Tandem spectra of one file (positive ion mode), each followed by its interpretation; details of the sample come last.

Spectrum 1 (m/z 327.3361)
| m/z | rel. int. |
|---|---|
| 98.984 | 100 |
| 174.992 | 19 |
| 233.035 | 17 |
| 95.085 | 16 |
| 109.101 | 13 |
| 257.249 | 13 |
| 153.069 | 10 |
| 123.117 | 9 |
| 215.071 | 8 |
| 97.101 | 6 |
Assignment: Low-mass fragments fit 123.117 C9H15+, 109.101 C8H13+, 97.101 C7H13+, 95.085 C7H11+. No formula scored well. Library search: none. Eluted at 30.3 min.

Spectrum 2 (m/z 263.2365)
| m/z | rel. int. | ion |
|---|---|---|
| 263.236 | 100 | precursor |
| 245.226 | 29 | C18H29+ (loss of H2O) |
| 95.085 | 26 | C7H11+ |
| 109.101 | 25 | C8H13+ |
| 123.117 | 16 | C9H15+ |
| 137.132 | 8 | C10H17+ |
| 121.101 | 8 | C9H13+ |
| 135.116 | 7 | C10H15+ |
| 149.132 | 7 | C11H17+ |
| 147.117 | 7 | C11H15+ |
Assignment: The ion is C18H31O+. (p = 1.00). Eluted at 30.4 min.

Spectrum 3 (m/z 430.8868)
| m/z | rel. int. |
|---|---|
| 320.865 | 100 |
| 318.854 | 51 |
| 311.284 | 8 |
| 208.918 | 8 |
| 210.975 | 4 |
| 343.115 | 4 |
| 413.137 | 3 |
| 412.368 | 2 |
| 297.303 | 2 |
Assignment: Reads as inorganic or metal-containing ion. A better scan would help confirm this. (p = 0.78). Eluted at 30.4 min.

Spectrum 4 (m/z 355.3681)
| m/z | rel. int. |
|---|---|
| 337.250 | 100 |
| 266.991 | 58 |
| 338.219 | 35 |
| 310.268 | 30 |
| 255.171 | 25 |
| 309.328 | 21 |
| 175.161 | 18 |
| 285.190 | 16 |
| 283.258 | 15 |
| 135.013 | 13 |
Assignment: Reads as siloxane background ion. A better scan would help confirm this. (p = 0.93). Eluted at 30.6 min.

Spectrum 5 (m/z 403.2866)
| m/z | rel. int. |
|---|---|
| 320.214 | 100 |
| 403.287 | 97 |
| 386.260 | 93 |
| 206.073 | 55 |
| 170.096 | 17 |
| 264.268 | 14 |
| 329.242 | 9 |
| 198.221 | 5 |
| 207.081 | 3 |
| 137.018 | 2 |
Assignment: Neutral losses: NH3 to 386.260. Low-mass fragments fit 170.096 C12H12N+. Ranked ion formulas (unconfirmed): C25H40ClN2+, score 0.21. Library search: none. Eluted at 30.6 min.

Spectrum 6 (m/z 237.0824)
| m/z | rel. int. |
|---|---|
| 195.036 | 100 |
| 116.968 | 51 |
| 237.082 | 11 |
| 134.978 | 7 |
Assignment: Reads as calcium adduct ion (CaC8H21O3S+). (p = 0.93). Eluted at 30.6 min.

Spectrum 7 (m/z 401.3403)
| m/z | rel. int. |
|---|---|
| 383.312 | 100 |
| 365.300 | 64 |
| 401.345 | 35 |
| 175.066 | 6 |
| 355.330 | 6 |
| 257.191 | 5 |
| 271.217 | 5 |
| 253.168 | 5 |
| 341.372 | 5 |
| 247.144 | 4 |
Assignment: Ion formula probably C27H45O2+. A better scan would help confirm this. Much of the strong signal is not assigned to this ion. Eluted at 30.7 min.

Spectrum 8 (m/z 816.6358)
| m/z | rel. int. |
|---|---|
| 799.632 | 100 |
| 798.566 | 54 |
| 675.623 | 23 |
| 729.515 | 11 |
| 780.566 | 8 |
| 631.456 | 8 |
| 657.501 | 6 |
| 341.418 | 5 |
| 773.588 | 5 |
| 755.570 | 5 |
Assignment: Ion formula probably C42H90NO13+. A better scan would help confirm this. Eluted at 30.8 min.

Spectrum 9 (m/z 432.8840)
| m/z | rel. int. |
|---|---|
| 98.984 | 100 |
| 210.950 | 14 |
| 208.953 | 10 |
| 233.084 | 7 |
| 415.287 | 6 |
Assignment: Reads as inorganic or metal-containing ion. A better scan would help confirm this. (p = 0.78). Eluted at 30.8 min.

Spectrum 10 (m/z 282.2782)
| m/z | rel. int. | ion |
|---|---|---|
| 282.279 | 100 | precursor |
| 247.241 | 38 | C18H31+ (loss of H2O + NH3) |
| 265.252 | 34 | C18H33O+ (loss of NH3) |
| 97.101 | 17 | C7H13+ |
| 135.117 | 14 | C10H15+ |
| 114.091 | 12 | C6H12NO+ |
| 149.132 | 12 | C11H17+ |
| 111.117 | 11 | C8H15+ |
| 95.085 | 11 | C7H11+ |
| 128.107 | 10 | C7H14NO+ |
Assignment: Tentatively the lipid FA 18:1 amide (C18H35NO, [M+H]+). (p = 0.53). Eluted at 30.9 min.

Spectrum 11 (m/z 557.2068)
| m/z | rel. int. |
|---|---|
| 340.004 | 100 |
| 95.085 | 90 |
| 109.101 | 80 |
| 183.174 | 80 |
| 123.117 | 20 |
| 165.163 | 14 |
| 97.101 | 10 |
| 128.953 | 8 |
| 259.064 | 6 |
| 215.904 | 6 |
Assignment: Low-mass fragments fit 165.163 C12H21+, 123.117 C9H15+, 109.101 C8H13+, 97.101 C7H13+, 95.085 C7H11+. No formula scored well. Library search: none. Eluted at 30.9 min.

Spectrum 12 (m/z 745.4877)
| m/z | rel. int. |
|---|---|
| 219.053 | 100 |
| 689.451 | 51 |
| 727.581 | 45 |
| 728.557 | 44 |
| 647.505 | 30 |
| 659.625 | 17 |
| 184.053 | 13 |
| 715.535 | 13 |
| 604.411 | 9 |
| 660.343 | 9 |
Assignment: Ion formula probably C44H65N4O6+. This ion alone may not settle the call. Eluted at 31.0 min.

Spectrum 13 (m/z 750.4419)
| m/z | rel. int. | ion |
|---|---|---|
| 532.288 | 100 | C30H41N2NaO5+• |
| 314.062 | 40 | C14H13NNaO6+ |
| 588.357 | 10 |  |
| 370.203 | 9 |  |
| 651.761 | 4 |  |
| 533.378 | 2 |  |
| 185.119 | 2 |  |
Assignment: Likely formula C44H61N3O6 ([M+Na]+, ion C44H61N3NaO6+). A better scan would help confirm this. (p = 0.80). Eluted at 31.1 min.
Candidates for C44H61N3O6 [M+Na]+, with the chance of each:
0.17 CC(C)(C)c1cc(Cn2c(=O)n(Cc3cc(C(C)(C)C)c(O)c(C(C)(C)C)c3)c(=O)n(Cc3cc(C(C)(C)C)c(O)c(C(C)(C)C)c3)c2=O)ccc1O
0.83 not listed

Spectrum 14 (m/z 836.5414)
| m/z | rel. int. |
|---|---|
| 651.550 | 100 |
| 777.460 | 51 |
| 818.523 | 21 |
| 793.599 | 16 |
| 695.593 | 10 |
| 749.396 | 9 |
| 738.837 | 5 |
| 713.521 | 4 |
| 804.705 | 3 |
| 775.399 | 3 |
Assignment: Likely the lipid PS 40:6 (C46H78NO10P, [M+H]+). A better scan would help confirm this. (p = 0.87). Eluted at 31.2 min.

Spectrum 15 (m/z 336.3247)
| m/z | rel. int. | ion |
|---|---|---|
| 319.300 | 100 | C22H39O+ (loss of NH3) |
| 301.260 | 34 |  |
| 226.199 | 5 |  |
| 240.229 | 5 |  |
| 238.203 | 4 |  |
| 280.184 | 4 |  |
| 184.129 | 3 |  |
| 198.208 | 3 |  |
| 212.242 | 3 |  |
| 170.137 | 3 |  |
Assignment: Ion formula probably C22H42NO+. (p = 0.55). Eluted at 31.2 min.

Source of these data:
Organism or sample type: Mus musculus
Acquired on: LTQ Orbitrap Velos
Study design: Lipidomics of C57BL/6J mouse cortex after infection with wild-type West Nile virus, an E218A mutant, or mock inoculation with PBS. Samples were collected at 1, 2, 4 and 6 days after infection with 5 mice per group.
Sample metadata: strain: C57BL/6J; time: 1 days; extract: MPLEx chloroform/methanol, lipid phase; treatment: mock (PBS); method: LC-MS/MS lipidomics, positive mode, C18 150 mm; material: brain cortex
Study: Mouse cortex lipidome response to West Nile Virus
